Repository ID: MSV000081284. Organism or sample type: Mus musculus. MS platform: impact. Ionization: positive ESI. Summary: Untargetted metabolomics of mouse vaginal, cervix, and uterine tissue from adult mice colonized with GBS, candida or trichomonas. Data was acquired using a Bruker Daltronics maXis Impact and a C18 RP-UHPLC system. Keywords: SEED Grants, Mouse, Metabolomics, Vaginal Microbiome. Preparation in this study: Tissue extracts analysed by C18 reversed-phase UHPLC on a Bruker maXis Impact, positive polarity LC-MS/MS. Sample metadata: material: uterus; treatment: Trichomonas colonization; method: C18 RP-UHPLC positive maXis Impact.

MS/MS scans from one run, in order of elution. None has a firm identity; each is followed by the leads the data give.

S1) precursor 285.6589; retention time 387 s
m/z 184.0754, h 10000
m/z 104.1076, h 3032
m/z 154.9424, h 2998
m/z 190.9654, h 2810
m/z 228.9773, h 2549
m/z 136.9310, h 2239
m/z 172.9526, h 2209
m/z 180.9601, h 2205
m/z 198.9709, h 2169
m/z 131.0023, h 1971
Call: Reads as inorganic or metal-containing ion. This scan alone may not settle the call. Confidence 0.64.

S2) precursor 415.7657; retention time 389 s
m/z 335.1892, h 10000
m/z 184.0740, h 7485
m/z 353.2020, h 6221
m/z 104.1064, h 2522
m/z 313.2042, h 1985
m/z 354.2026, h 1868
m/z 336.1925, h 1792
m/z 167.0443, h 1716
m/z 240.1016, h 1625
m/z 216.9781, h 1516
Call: No formula scored well. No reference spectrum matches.

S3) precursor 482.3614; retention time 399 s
m/z 184.0742, h 10000, id C5H15NO4P+
m/z 104.1073, h 7944, id C5H14NO+
m/z 482.3604, h 4448, id C24H53NO6P+ (precursor)
m/z 480.3460, h 3450
m/z 125.0001, h 2852, id C2H6O4P+
m/z 86.0980, h 1427
m/z 240.1009, h 1333
m/z 181.0267, h 1052, id C5H10O5P+
m/z 185.0757, h 759
m/z 339.2926, h 759
Call: Likely the lipid LPC O-16:0 (C24H52NO6P, [M+H]+). Confidence 0.75.

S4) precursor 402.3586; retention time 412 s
m/z 283.2639, h 10000, id C18H35O2+
m/z 284.2676, h 1813
m/z 85.0286, h 1382, id C4H5O2+
m/z 400.3427, h 1104
m/z 402.3597, h 1029, id C23H48NO4+ (precursor)
m/z 339.2208, h 313
m/z 343.1953, h 230
m/z 400.2931, h 204
m/z 184.0730, h 198
m/z 359.1919, h 184
Call: Tentatively 2-hexadecanoyloxyethyl-bis(2-hydroxyethyl)-methylazanium, CCCCCCCCCCCCCCCC(=O)OCC[N+](C)(CCO)CCO or a related isomer (C23H48NO4, [M]+). Confidence 0.68.
Ranked candidates: 68% 2-hexadecanoyloxyethyl-bis(2-hydroxyethyl)-methylazanium, CCCCCCCCCCCCCCCC(=O)OCC[N+](C)(CCO)CCO as [M]+ | 5% 2-[2-[2-(methylamino)ethoxy]ethoxy]ethyl hexadecanoate, CCCCCCCCCCCCCCCC(=O)OCCOCCOCCNC as [M+H]+ | 27% something else

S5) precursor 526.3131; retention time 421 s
m/z 184.0741, h 10000, id C5H15NO4P+
m/z 341.3053, h 3787, id C21H41O3+
m/z 524.3702, h 2085
m/z 104.1077, h 1520, id C5H14NO+
m/z 342.3093, h 984
m/z 185.0764, h 503
m/z 155.0103, h 474, id C3H8O5P+
m/z 124.9995, h 447, id C2H6O4P+
m/z 354.2994, h 409, id C21H40NO3+
m/z 506.3606, h 404
Call: A weak lead: LPS 18:0, C24H48NO9P, [M+H]+. Confidence 0.57.

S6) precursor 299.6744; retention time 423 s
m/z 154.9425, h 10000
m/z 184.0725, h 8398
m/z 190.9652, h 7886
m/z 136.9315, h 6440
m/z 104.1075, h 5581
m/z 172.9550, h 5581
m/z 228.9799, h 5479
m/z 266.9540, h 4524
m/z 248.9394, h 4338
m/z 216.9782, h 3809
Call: No formula scored well. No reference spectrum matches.

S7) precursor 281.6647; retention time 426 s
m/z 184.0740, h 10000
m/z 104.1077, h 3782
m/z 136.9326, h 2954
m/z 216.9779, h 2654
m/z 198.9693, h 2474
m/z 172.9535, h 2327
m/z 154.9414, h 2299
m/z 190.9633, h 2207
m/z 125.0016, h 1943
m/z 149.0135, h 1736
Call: Reads as inorganic or metal-containing ion. This scan alone may not settle the call. Confidence 0.58.

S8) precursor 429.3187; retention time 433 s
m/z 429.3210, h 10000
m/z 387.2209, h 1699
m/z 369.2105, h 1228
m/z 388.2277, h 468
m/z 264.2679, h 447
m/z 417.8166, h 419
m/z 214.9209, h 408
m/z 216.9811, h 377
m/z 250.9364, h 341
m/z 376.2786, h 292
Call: Tentative composition C24H45O6+. This scan alone may not settle the call.

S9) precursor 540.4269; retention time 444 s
m/z 340.3213, h 10000, id C21H42NO2+
m/z 283.2644, h 2805, id C18H35O2+
m/z 123.1184, h 2217
m/z 540.4239, h 2212, id C31H58NO6+ (precursor)
m/z 341.3255, h 1898
m/z 102.0916, h 930, id C5H12NO+
m/z 284.2668, h 587
m/z 184.0763, h 514, id C12H10NO+
m/z 342.3257, h 375
m/z 81.0697, h 363
Call: Likely formula C31H57NO6 ([M+H]+, ion C31H58NO6+). Confidence 0.80.
Ranked candidates for C31H57NO6 [M+H]+: 23% CCCCCCCCCCCCCCCC(=O)OCCN1C(C)(C)CC(OC(=O)CCC(=O)O)CC1(C)C (in silico) | 77% something else

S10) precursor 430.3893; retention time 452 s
m/z 311.2956, h 10000, id C20H39O2+
m/z 312.2986, h 2181
m/z 430.3904, h 1010, id C25H52NO4+ (precursor)
m/z 428.3757, h 577
m/z 85.0287, h 551, id C4H5O2+
m/z 313.3017, h 287
m/z 369.3007, h 143
m/z 368.8807, h 105
Call: Tentatively bis(2-hydroxyethyl)-methyl-(2-octadecanoyloxyethyl)azanium, CCCCCCCCCCCCCCCCCC(=O)OCC[N+](C)(CCO)CCO or a related isomer (C25H52NO4, [M]+). Confidence 0.62.
Ranked candidates: 62% bis(2-hydroxyethyl)-methyl-(2-octadecanoyloxyethyl)azanium, CCCCCCCCCCCCCCCCCC(=O)OCC[N+](C)(CCO)CCO as [M]+ | 4% 2-(2-prop-2-enoxyethoxy)ethyl octadecanoate, C=CCOCCOCCOC(=O)CCCCCCCCCCCCCCCCC as [M+NH4]+ | 3% 2-[2-[2-(methylamino)ethoxy]ethoxy]ethyl octadecanoate, CCCCCCCCCCCCCCCCCC(=O)OCCOCCOCCNC as [M+H]+ | 31% something else

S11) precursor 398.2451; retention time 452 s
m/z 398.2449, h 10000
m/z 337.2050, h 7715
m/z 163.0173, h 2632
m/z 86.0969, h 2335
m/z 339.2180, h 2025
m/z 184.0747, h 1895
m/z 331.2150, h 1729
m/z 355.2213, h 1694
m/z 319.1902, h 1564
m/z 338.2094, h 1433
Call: Ion formula C26H33NNaO+; adduct and structure open. This ion alone may not settle the call. Some main peaks are unassigned, so the spectrum may be mixed.

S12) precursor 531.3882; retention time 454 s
m/z 531.3878, h 10000, id C27H56NaO8+ (precursor)
m/z 311.2950, h 4915, id C20H39O2+
m/z 312.2981, h 1031
m/z 102.0925, h 610
m/z 408.3408, h 339
m/z 222.0393, h 172
m/z 142.0818, h 122
m/z 184.0735, h 110
m/z 314.3147, h 83
Call: Likely formula C27H56O8 ([M+Na]+, ion C27H56NaO8+). Likely class: Organooxygen compounds. This ion alone may not settle the call. Confidence 0.71.

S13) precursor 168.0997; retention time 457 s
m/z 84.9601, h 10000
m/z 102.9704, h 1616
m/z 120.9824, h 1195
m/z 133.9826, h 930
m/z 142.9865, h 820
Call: Reads as inorganic or metal-containing ion. Confidence 0.80.

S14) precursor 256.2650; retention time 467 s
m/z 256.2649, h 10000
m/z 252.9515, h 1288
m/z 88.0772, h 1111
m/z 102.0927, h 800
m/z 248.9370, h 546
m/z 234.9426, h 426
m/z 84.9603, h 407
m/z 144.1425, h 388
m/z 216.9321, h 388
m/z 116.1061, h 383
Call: Tentative composition C16H34NO+. This scan alone may not settle the call.

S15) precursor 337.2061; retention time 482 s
m/z 337.2059, h 10000, id C19H30ClN2O+ (precursor)
m/z 319.1958, h 1892, id C19H28ClN2+
m/z 189.0062, h 638
m/z 308.9108, h 624
m/z 157.0170, h 567, id C6H6ClN2O+
Call: Tentative composition C19H30ClN2O+. This scan alone may not settle the call. Confidence 0.73.
Ranked candidates for C19H29ClN2O [M+H]+: 33% CN1CCN(CC(c2cccc(Cl)c2)C2(O)CCCCC2)CC1 | 67% something else
